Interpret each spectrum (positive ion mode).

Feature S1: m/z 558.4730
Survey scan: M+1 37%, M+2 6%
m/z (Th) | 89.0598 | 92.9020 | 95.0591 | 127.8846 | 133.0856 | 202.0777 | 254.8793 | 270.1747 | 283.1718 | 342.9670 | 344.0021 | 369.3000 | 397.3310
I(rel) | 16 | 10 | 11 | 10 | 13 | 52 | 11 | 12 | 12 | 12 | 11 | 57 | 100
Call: Ion C32H64NO6+, likely [M+NH4]+ of C32H60O6; structure open. RT = 10.0 min Energy setting: 23.
Assigned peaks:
- 369.3000 = C22H41O4+
- 397.3310 = C24H45O4+
Structure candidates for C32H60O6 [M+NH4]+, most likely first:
- 0.08 2,2-bis(octanoyloxymethyl)butyl decanoate, CCCCCCCCCC(=O)OCC(CC)(COC(=O)CCCCCCC)COC(=O)CCCCCCC
- 0.92 other

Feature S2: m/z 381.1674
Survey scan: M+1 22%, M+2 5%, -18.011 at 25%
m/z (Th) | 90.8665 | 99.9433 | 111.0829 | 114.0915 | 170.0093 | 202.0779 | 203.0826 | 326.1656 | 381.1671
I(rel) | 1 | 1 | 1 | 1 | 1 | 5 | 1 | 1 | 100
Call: Tentative composition C21H26NaO5+. This ion alone may not settle the call. RT = 10.0 min Energy setting: 23.

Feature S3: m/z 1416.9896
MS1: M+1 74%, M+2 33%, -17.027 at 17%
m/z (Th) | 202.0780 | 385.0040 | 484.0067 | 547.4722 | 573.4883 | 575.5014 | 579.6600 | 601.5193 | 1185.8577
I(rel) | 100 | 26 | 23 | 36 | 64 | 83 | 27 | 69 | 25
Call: Tentative composition C77H144NO17P2+. Much of the strong signal is not assigned to this ion. RT = 10.0 min Energy setting: 23.

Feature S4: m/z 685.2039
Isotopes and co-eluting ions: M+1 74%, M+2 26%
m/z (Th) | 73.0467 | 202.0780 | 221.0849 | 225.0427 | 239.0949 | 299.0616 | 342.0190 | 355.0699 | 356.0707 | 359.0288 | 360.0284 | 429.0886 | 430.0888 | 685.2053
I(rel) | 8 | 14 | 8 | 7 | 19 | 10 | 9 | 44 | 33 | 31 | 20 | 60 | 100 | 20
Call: Reads as siloxane background ion. RT = 9.9 min Energy setting: 23.

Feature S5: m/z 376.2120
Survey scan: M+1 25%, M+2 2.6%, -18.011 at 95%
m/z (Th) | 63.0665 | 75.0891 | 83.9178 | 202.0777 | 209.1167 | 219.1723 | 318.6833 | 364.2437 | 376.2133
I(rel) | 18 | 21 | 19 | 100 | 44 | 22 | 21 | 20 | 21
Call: [M+NH4]+ of C21H26O5; a weak lead is Bisphenol A (2,3-dihydroxypropyl) glycidyl ether, CC(C)(c1ccc(OCC(O)CO)cc1)c1ccc(OCC2CO2)cc1 or something close to it. A better scan would help confirm this. RT = 9.9 min Energy setting: 23.
Assigned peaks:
- 209.1167 = C12H17O3+
- 376.2133 = precursor
Structure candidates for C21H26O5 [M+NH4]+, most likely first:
- 0.31 Bisphenol A (2,3-dihydroxypropyl) glycidyl ether, CC(C)(c1ccc(OCC(O)CO)cc1)c1ccc(OCC2CO2)cc1
- 0.69 other

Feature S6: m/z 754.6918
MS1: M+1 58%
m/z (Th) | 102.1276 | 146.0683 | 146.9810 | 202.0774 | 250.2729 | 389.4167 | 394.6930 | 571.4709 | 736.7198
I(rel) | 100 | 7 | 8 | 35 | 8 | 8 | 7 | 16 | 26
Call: Tentative composition C46H92NO6+. RT = 9.9 min Energy setting: 23.

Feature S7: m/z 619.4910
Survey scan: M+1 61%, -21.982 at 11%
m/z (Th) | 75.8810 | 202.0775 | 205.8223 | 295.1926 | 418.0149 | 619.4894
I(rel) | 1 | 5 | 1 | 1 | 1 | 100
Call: Tentative composition C36H68NaO6+. A better scan would help confirm this. RT = 10.1 min Energy setting: 23.

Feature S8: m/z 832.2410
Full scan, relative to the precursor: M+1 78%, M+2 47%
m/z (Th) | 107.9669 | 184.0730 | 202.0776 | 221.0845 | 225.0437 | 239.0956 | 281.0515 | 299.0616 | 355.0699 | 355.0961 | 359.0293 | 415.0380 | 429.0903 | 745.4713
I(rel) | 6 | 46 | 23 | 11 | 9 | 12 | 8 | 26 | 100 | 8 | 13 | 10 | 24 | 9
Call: Reads as siloxane background ion. RT = 9.9 min Energy setting: 23.

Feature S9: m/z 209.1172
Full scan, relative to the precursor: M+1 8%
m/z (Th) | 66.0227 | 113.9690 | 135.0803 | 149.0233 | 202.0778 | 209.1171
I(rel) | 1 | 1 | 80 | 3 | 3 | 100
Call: Ion C12H17O3+, likely [M+H]+ of C12H16O3; structure open. RT = 10.0 min Energy setting: 23.
Assigned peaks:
- 135.0803 = C9H11O+ (C3H6O2 lost)
- 209.1171 = precursor

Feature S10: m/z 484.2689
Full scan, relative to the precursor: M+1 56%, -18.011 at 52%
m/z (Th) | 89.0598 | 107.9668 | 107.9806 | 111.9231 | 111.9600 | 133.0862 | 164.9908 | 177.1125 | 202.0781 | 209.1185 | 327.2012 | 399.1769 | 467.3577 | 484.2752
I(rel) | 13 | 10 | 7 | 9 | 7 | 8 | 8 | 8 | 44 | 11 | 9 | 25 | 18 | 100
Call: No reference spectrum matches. No confident formula. RT = 10.0 min Energy setting: 23.

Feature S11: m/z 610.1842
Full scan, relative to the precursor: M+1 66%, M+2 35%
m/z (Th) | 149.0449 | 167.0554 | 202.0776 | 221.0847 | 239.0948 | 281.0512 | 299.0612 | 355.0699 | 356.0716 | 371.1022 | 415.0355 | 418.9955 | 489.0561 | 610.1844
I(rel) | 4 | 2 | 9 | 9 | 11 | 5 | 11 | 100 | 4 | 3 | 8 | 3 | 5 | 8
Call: Reads as siloxane background ion. RT = 9.8 min Energy setting: 23.

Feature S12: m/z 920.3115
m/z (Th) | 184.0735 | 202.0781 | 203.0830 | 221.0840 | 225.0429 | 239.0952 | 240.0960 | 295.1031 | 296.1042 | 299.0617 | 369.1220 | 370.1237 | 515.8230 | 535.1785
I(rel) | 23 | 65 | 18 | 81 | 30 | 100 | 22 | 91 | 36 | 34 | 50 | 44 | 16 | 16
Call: Reads as siloxane background ion. A better scan would help confirm this. RT = 9.8 min Energy setting: 23.

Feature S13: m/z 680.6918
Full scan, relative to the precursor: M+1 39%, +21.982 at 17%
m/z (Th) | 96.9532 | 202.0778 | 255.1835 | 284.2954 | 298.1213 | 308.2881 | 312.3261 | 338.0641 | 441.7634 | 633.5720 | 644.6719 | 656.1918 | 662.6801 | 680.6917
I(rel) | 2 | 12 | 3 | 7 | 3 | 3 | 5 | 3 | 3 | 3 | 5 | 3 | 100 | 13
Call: A weak lead: Cer 44:0;O2, C44H89NO3, [M+H]+. RT = 10.0 min Energy setting: 23.
Assigned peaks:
- 284.2954 = C18H38NO+
- 312.3261 = C20H42NO+
- 644.6719 = C44H86NO+ (2 H2O lost)
- 662.6801 = C44H88NO2+ (H2O lost)
- 680.6917 = precursor

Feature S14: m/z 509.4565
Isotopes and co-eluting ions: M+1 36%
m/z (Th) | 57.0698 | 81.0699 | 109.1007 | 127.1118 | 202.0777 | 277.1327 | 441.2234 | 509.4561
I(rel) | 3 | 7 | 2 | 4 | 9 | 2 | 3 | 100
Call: Tentative composition C32H61O4+. A better scan would help confirm this. RT = 9.9 min Energy setting: 23.
Assigned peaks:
- 57.0698 = C4H9+
- 81.0699 = C6H9+
- 109.1007 = C8H13+
- 127.1118 = C8H15O+
- 509.4561 = precursor

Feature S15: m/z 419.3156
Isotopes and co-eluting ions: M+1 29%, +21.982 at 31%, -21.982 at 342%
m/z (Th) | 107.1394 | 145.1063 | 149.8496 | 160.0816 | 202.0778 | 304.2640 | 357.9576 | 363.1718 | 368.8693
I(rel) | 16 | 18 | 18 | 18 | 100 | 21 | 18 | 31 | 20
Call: Tentative composition C26H43O4+. Much of the strong signal is not assigned to this ion. RT = 9.9 min Energy setting: 23.

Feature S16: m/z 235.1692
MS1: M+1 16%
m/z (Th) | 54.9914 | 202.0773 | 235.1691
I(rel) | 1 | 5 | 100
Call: Tentative composition C15H23O2+. A better scan would help confirm this. RT = 9.9 min Energy setting: 23.

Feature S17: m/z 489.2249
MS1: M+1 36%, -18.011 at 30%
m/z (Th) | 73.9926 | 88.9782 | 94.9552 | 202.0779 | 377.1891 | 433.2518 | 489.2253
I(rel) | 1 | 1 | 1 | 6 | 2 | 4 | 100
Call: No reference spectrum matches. No confident formula. RT = 9.8 min Energy setting: 23.

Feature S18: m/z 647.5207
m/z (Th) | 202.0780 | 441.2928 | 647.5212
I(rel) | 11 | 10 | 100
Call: Tentative composition C38H72NaO6+. This ion alone may not settle the call. The spectrum may be mixed. RT = 10.0 min Energy setting: 23.

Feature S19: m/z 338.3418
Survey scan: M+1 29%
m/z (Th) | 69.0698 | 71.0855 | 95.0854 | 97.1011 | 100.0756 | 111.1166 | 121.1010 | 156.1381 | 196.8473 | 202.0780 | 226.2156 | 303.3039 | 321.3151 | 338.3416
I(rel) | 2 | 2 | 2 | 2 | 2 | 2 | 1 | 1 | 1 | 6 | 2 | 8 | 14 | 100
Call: A weak lead: FA 22:1 amide, C22H43NO, [M+H]+. RT = 10.1 min Energy setting: 23.
Assigned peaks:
- 69.0698 = C5H9+
- 71.0855 = C5H11+
- 95.0854 = C7H11+
- 97.1011 = C7H13+
- 100.0756 = C5H10NO+
- 111.1166 = C8H15+
- 121.1010 = C9H13+
- 156.1381 = C9H18NO+
- 226.2156 = C14H28NO+
- 303.3039 = C22H39+ (H2O + NH3 lost)
- 321.3151 = C22H41O+ (NH3 lost)
- 338.3416 = precursor

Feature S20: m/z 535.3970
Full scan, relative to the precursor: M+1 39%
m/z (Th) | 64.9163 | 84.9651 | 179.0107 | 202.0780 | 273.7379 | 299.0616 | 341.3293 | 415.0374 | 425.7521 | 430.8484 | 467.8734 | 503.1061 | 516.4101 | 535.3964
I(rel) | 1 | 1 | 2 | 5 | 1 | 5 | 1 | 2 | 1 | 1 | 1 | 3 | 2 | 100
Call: Tentative composition C30H56NaO6+. A better scan would help confirm this. RT = 9.9 min Energy setting: 23.

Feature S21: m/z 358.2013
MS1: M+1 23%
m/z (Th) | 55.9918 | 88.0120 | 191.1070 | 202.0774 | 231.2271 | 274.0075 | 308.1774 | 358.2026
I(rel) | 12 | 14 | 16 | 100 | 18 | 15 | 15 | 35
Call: The ion is C21H28NO4+. A better scan would help confirm this. RT = 9.8 min Energy setting: 23.

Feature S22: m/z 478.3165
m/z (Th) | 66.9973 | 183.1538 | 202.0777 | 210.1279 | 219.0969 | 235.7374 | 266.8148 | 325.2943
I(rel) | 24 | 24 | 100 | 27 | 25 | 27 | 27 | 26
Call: Tentative composition C27H44NO6+. A better scan would help confirm this. The spectrum may be mixed. RT = 10.0 min Energy setting: 23.

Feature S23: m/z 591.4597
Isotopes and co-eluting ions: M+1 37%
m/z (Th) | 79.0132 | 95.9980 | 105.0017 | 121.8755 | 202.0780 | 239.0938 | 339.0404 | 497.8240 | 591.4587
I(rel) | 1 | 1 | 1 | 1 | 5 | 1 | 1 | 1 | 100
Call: Tentative composition C34H64NaO6+. A better scan would help confirm this. RT = 9.8 min Energy setting: 23.

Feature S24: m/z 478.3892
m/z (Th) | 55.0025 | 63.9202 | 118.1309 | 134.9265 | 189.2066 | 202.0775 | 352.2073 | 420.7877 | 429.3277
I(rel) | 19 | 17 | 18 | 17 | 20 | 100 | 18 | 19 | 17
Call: Tentative composition C29H52NO4+. Much of the strong signal is not assigned to this ion. The spectrum may be mixed. RT = 9.8 min Energy setting: 23.

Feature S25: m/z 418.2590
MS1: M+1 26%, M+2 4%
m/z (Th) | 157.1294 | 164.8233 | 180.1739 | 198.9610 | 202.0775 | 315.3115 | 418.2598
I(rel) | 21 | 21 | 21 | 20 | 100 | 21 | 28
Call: [M+H]+ of C24H35NO5; a weak lead is Decoquinate, CCCCCCCCCCOc1cc2c(O)c(C(=O)OCC)cnc2cc1OCC or something close to it. RT = 10.1 min Energy setting: 23.
Assigned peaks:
- 180.1739 = C12H22N+
- 418.2598 = precursor

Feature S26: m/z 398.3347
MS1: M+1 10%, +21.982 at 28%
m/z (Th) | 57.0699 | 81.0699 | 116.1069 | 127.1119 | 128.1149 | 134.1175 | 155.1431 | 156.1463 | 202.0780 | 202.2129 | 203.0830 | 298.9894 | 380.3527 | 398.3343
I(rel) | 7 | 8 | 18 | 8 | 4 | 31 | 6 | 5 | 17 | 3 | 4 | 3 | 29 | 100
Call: The ion is C24H45O4+. What was isolated is the M+1 isotope of that ion. RT = 9.9 min Energy setting: 23.

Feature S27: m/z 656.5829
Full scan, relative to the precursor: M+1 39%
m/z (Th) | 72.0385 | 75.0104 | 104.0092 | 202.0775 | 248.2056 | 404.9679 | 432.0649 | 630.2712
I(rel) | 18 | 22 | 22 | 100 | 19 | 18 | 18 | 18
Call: Tentative composition C39H78NO6+. RT = 9.9 min Energy setting: 23.

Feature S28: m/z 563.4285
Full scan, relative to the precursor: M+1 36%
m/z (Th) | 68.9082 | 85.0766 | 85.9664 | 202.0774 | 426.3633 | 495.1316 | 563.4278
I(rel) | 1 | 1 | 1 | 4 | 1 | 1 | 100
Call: The ion is C32H60NaO6+. This ion alone may not settle the call. RT = 9.8 min Energy setting: 23.

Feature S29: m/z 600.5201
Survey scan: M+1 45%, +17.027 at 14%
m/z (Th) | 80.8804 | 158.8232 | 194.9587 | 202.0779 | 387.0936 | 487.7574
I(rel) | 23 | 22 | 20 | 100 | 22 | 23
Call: Tentative composition C35H70NO6+. A better scan would help confirm this. Much of the strong signal is not assigned to this ion. RT = 9.8 min Energy setting: 23.

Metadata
Organism: Homo sapiens
Acquired on: Thermo Orbitrap Exploris 240
Sample metadata: time: 24 hours post infection; treatment: HCMV infection (TB40/E-GFP); material: cultured fibroblast cells; strain: HFF-hTERT fibroblasts; chromatography: Reversed phase; Phenomenex Kinetex C18 (100 x 2.1mm,2.6um)
Study: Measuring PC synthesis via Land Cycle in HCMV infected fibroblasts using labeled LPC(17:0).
